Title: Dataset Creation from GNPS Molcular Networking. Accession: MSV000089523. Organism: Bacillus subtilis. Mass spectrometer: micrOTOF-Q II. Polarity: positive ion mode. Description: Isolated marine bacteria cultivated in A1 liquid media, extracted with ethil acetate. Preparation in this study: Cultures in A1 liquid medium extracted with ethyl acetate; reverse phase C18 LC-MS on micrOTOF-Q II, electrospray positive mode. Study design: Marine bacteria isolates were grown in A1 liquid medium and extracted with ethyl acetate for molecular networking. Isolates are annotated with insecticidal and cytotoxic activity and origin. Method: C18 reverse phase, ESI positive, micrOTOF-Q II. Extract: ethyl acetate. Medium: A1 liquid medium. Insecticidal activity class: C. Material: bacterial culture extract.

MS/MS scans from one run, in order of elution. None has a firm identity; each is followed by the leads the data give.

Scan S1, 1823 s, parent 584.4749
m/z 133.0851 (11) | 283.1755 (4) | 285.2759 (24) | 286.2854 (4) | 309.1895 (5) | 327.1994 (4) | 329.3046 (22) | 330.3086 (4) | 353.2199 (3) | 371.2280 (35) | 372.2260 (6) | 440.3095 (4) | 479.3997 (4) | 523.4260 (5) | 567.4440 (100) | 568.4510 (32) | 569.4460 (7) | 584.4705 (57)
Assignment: [M+NH4]+ of C30H62O9; a weak lead is CCCCCCCCCCCCCCOCCOCCOCCOCCOCCOCCOCCOCCO or something close to it. Class: Organooxygen compounds.
Fragment ions: 584.4705 precursor; 567.4440 C30H63O9+ (NH3 lost); 371.2280 C16H35O9+; 327.1994 C14H31O8+; 309.1895 C14H29O7+; 285.2759 C18H37O2+; 283.1755 C12H27O7+; 133.0851 C6H13O3+
Candidates for C30H62O9 [M+NH4]+, with the chance of each: CCCCCCCCCCCCCCOCCOCCOCCOCCOCCOCCOCCOCCO: 56%; other: 44%

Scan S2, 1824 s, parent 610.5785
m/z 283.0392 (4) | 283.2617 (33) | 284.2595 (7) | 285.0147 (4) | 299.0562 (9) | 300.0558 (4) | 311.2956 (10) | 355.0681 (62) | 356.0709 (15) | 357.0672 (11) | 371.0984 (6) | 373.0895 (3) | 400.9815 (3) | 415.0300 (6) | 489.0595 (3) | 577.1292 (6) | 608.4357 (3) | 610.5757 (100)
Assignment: Ion formula probably C38H76NO4+.

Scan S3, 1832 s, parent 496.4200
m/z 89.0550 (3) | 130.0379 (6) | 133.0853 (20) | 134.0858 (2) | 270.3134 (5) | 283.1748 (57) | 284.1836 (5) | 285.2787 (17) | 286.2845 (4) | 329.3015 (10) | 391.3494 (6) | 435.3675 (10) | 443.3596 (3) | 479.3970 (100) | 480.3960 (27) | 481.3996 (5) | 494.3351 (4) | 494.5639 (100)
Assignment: Ion C26H58NO7+, likely [M+NH4]+ of C26H54O7; structure open. Class: Organooxygen compounds.
Fragment ions: 479.3970 C26H55O7+ (NH3 lost); 435.3675 C24H51O6+ (C2H7NO lost); 283.1748 C12H27O7+; 270.3134 C18H40N+
Candidates for C26H54O7 [M+NH4]+, with the chance of each: 3,6,9,12,15,18-Hexaoxadotriacontan-1-ol, CCCCCCCCCCCCCCOCCOCCOCCOCCOCCOCCO: 48%; other: 52%

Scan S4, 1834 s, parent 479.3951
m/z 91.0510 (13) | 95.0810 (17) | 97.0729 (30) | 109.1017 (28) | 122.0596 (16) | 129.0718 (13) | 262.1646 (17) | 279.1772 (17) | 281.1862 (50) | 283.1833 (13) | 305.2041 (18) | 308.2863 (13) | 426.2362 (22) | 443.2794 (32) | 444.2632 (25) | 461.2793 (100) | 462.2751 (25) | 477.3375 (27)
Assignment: Ion formula probably C26H55O7+. Another ion of the same compound would help confirm this. Some main peaks are unassigned, so the spectrum may be mixed.

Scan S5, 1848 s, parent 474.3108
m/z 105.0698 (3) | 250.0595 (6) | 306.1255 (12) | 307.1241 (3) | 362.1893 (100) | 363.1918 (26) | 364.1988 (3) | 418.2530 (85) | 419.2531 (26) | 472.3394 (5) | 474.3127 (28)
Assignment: Ion formula probably C28H45NO3P+.
Fragment ions: 474.3127 precursor; 418.2530 C24H37NO3P+ (C4H8 lost); 362.1893 C20H29NO3P+; 306.1255 C16H21NO3P+; 250.0595 C12H13NO3P+
Candidates for C28H44NO3P [M+H]+, with the chance of each: CC(C)(C)c1ccc(OP(N)(=O)Oc2ccc(C(C)(C)C)cc2C(C)(C)C)c(C(C)(C)C)c1 (in silico): 13%; other: 87%

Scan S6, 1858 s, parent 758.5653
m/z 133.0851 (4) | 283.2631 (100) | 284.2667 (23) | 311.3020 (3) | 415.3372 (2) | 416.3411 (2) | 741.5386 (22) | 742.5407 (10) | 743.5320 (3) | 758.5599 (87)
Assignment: [M+NH4]+ of C38H76O13; a weak lead is CCCCCCCCCCCCCCCC(=O)OCCOCCOCCOCCOCCOCCOCCOCCOCCOCCOCCO or something close to it.
Fragment ions: 758.5599 precursor; 741.5386 C38H77O13+ (NH3 lost); 283.2631 C18H35O2+; 133.0851 C6H13O3+
Candidates for C38H76O13 [M+NH4]+, with the chance of each: CCCCCCCCCCCCCCCC(=O)OCCOCCOCCOCCOCCOCCOCCOCCOCCOCCOCCO: 66%; other: 34%

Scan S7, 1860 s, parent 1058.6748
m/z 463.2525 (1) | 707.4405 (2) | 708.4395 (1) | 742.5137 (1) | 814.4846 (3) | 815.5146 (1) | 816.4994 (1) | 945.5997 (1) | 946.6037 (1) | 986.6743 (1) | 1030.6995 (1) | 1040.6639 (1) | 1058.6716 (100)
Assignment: [M+Na]+ of C53H93N7O13; probably Surfactin C, CC(C)CCCCCCCCCC1CC(O)=NC(CCC(=O)O)C(O)=NC(CC(C)C)C(O)=NC(CC(C)C)C(O)=NC(C(C)C)C(O)=NC(CC(=O)O)C(O)=NC(CC(C)C)C(O)=NC(CC(C)C)C(=O)O1 or a near isomer. Class: Peptidomimetics.
Fragment ions: 1058.6716 precursor; 1040.6639 C53H91N7NaO12+ (H2O lost)
Candidates for C53H93N7O13 [M+Na]+, with the chance of each: Surfactin C, CC(C)CCCCCCCCCC1CC(O)=NC(CCC(=O)O)C(O)=NC(CC(C)C)C(O)=NC(CC(C)C)C(O)=NC(C(C)C)C(O)=NC(CC(=O)O)C(O)=NC(CC(C)C)C(O)=NC(CC(C)C)C(=O)O1: 48%; CCCCCCCCCCCCC1CC(=O)NC(CCC(=O)O)C(=O)NC(CC(C)C)C(=O)NC(CC(C)C)C(=O)NC(C(C)C)C(=O)NC(CC(=O)O)C(=O)NC(CC(C)C)C(=O)NC(CC(C)C)C(=O)O1: 4%; Anteiso-C15 Ile2,7 surfactin, CCC(C)CCCCCCCCC1CC(=O)NC(CCC(=O)O)C(=O)NC(C(C)CC)C(=O)NC(CC(C)C)C(=O)NC(C(C)C)C(=O)NC(CC(=O)O)C(=O)NC(CC(C)C)C(=O)NC(C(C)CC)C(=O)O1: 3%; other: 45%

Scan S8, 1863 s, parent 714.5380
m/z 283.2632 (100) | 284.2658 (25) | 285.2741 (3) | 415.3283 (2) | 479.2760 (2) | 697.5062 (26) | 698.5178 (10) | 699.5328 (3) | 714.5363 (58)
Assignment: [M+NH4]+ of C36H72O12; probably CCCCCCCCCCCCCCCC(=O)OCCOCCOCCOCCOCCOCCOCCOCCOCCOCCO or a near isomer. Class: Fatty Acyls.
Fragment ions: 714.5363 precursor; 697.5062 C36H73O12+ (NH3 lost); 283.2632 C18H35O2+
Candidates for C36H72O12 [M+NH4]+, with the chance of each: CCCCCCCCCCCCCCCC(=O)OCCOCCOCCOCCOCCOCCOCCOCCOCCOCCO: 70%; other: 30%

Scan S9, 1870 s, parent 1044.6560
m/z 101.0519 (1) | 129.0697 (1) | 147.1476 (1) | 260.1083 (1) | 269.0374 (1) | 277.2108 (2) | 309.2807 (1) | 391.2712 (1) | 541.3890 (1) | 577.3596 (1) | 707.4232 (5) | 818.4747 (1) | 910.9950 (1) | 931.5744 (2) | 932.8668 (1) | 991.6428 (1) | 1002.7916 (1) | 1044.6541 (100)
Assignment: [M+Na]+ of C52H91N7O13; a weak lead is Surfactin B, CC(C)CCCCCCCCC1CC(=O)NC(CCC(=O)O)C(=O)NC(CC(C)C)C(=O)NC(CC(C)C)C(=O)NC(C(C)C)C(=O)NC(CC(=O)O)C(=O)NC(CC(C)C)C(=O)NC(CC(C)C)C(=O)O1 or something close to it. Class: Peptidomimetics.
Fragment ions: 1044.6541 precursor; 309.2807 C20H37O2+; 147.1476 C7H19N2O+; 129.0697 C10H9+

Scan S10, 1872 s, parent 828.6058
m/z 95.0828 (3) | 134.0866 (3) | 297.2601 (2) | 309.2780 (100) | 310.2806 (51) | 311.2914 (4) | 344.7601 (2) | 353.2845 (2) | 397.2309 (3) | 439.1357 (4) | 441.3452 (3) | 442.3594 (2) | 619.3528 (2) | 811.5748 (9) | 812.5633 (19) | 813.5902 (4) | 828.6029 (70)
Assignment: [M+NH4]+ of C42H82O14; a weak lead is CCCCCCCCC=CCCCCCCCC(=O)OCCOCCOCCOCCOCCOCCOCCOCCOCCOCCOCCOCCO or something close to it. A better scan would help confirm this.
Fragment ions: 828.6029 precursor; 812.5633 C41H82NO14+ (CH4 lost); 811.5748 C42H83O14+ (NH3 lost); 311.2914 C20H39O2+; 309.2780 C20H37O2+
Candidates for C42H82O14 [M+NH4]+, with the chance of each: CCCCCCCCC=CCCCCCCCC(=O)OCCOCCOCCOCCOCCOCCOCCOCCOCCOCCOCCOCCO: 52%; CCCCCCCCC=CCCCCCCCC(=O)C(O)COCCOCCOCCOCCOCCOCCOCCOCCOCCOCCOCCO: 4%; other: 44%

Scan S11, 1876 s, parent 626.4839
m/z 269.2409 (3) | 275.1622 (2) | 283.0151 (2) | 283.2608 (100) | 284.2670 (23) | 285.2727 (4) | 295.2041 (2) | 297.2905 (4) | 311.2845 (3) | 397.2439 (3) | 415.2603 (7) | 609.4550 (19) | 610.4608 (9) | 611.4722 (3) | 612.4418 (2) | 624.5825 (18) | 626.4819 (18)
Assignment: [M+NH4]+ of C32H64O10; probably CCCCCCCCCCCCCCCC(=O)OCCOCCOCCOCCOCCOCCOCCOCCO or a near isomer.
Fragment ions: 626.4819 precursor; 609.4550 C32H65O10+ (NH3 lost); 283.2608 C18H35O2+
Candidates for C32H64O10 [M+NH4]+, with the chance of each: CCCCCCCCCCCCCCCC(=O)OCCOCCOCCOCCOCCOCCOCCOCCO: 70%; other: 30%

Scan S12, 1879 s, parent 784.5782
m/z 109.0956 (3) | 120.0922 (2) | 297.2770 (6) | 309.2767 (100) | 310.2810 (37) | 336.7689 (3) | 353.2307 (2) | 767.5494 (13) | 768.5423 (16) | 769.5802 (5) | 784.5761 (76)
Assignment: Ion C40H82NO13+, likely [M+NH4]+ of C40H78O13; structure open.
Fragment ions: 784.5761 precursor; 768.5423 C39H78NO13+ (CH4 lost); 767.5494 C40H79O13+ (NH3 lost); 309.2767 C20H37O2+; 297.2770 C19H37O2+
Candidates for C40H78O13 [M+NH4]+, with the chance of each: CCCCCCCCC=CCCCCCCCC(=O)OCCOCCOCCOCCOCCOCCOCCOCCOCCOCCOCCO (in silico): 20%; other: 80%

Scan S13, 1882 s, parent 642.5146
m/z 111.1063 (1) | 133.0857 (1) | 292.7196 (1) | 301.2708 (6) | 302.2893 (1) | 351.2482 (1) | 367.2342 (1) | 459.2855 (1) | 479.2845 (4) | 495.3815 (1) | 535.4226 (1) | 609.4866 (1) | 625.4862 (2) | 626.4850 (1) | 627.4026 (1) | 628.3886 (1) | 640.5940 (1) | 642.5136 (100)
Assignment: Losses from the precursor: NH3 to 625.4862.

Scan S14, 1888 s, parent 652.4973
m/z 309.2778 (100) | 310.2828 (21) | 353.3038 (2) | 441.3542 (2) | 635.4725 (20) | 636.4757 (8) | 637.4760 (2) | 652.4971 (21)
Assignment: [M+NH4]+ of C34H66O10; a weak lead is CCCCCCCCC=CCCCCCCCC(=O)OCCOCCOCCOCCOCCOCCOCCOCCO or something close to it. Class: Fatty Acyls.
Fragment ions: 652.4971 precursor; 635.4725 C34H67O10+ (NH3 lost); 309.2778 C20H37O2+
Candidates for C34H66O10 [M+NH4]+, with the chance of each: CCCCCCCCC=CCCCCCCCC(=O)OCCOCCOCCOCCOCCOCCOCCOCCO: 61%; other: 39%

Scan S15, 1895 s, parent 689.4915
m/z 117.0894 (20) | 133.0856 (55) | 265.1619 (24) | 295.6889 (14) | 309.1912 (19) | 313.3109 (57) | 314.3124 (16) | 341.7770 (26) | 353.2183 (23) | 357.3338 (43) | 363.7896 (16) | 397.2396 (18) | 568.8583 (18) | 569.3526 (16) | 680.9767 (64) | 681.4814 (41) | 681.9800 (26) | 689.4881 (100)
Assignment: Ion formula probably C36H74KO9+.

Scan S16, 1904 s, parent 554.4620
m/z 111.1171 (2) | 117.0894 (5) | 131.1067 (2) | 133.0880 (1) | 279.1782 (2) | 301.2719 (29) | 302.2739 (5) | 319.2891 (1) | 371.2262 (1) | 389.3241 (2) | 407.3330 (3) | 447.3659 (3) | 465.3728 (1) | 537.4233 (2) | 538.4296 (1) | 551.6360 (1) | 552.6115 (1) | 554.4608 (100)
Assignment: Ion C29H64NO8+, likely [M+NH4]+ of C29H60O8; structure open.
Fragment ions: 554.4608 precursor; 407.3330 C22H47O6+; 301.2719 C18H37O3+; 279.1782 C13H27O6+; 131.1067 C7H15O2+; 117.0894 C6H13O2+; 111.1171 C8H15+

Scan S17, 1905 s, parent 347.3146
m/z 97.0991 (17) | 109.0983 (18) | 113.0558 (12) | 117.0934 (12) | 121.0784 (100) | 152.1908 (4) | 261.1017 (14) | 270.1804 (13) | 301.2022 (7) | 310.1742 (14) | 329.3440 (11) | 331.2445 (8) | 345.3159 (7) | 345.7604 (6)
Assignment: Ion formula probably C20H43O4+. Another ion of the same compound would help confirm this. Some main peaks are unassigned, so the spectrum may be mixed.

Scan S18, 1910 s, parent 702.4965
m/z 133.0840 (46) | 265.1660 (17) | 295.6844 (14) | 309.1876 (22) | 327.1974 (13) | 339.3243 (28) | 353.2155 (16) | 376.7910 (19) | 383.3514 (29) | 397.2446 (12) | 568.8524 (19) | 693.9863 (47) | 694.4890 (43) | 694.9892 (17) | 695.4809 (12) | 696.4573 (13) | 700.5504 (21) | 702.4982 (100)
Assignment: Unassigned.

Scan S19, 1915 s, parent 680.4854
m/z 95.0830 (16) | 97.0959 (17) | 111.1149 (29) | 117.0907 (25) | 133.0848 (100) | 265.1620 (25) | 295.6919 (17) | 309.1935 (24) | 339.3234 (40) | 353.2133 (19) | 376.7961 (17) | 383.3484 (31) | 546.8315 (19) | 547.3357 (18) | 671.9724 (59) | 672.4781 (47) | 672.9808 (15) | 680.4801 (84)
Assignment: Fragments with one fitting formula: 111.1149 C8H15+.

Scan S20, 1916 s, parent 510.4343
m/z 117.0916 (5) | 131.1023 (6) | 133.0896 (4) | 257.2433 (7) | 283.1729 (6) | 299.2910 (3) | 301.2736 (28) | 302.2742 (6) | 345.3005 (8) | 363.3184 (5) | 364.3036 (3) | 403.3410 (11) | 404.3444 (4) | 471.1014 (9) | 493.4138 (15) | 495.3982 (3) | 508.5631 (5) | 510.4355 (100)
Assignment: Ion C27H60NO7+, likely [M+NH4]+ of C27H56O7; structure open.

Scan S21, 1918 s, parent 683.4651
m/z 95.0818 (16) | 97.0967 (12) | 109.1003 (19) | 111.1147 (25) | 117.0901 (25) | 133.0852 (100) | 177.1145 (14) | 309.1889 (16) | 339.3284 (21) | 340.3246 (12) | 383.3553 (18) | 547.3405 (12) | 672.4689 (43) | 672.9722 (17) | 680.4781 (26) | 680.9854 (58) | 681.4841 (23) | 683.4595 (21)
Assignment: Fragments with one fitting formula: 111.1147 C8H15+.

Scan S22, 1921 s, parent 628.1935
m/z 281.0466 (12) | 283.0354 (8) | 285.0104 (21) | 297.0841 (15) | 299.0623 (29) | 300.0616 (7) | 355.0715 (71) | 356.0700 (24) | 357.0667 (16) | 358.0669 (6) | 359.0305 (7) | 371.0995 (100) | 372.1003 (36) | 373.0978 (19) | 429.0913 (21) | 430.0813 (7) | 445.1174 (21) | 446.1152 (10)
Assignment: Likely siloxane background ion.

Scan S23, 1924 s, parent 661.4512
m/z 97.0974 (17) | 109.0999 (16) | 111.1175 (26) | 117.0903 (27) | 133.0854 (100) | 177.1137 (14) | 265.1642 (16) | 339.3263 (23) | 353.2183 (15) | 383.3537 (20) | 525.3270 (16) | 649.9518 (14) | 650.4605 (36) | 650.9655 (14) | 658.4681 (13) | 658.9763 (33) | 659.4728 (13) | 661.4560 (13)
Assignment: Fragments with one fitting formula: 111.1175 C8H15+.

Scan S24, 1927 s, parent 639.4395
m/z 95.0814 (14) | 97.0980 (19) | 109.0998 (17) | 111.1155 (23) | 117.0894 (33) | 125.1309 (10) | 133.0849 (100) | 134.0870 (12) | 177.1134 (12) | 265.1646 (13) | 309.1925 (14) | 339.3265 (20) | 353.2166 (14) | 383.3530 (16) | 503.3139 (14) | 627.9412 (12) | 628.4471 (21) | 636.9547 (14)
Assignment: Fragments with one fitting formula: 125.1309 C9H17+, 111.1155 C8H15+.

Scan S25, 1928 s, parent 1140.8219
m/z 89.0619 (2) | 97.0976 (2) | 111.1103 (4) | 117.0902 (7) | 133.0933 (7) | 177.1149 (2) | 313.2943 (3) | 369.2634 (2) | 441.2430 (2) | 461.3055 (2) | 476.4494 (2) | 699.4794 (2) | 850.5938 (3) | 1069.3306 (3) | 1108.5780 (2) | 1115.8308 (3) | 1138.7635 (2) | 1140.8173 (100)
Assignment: Ion formula probably C56H118NO21+. A better scan would help confirm this.
